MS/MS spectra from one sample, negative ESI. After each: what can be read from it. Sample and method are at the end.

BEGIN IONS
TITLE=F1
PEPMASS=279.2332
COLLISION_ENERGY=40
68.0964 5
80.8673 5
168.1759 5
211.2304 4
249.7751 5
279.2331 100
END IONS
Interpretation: Ion formula probably C18H31O2-. Elutes at 14.0 min.

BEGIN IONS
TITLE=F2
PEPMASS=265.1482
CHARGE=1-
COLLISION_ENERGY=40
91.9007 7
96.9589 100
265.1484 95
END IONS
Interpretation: Ion formula probably C12H25O4S-. A better scan would help confirm this. Elutes at 14.1 min.

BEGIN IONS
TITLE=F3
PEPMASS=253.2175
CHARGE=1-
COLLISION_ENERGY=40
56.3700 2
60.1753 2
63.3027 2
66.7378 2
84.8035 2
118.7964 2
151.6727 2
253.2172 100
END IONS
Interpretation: Ion formula probably C16H29O2-. A better scan would help confirm this. Elutes at 14.1 min.

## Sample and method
Organism: Homo sapiens; Rickettsia parkeri
MS platform: Thermo Q Exactive HF hybrid Orbitrap
Preparation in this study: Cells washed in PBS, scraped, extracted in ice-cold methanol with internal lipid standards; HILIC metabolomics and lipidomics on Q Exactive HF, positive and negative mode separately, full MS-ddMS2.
Run details: material: A549 cells; treatment: Rickettsia parkeri infection; strain: A549; time: 4 days
Project: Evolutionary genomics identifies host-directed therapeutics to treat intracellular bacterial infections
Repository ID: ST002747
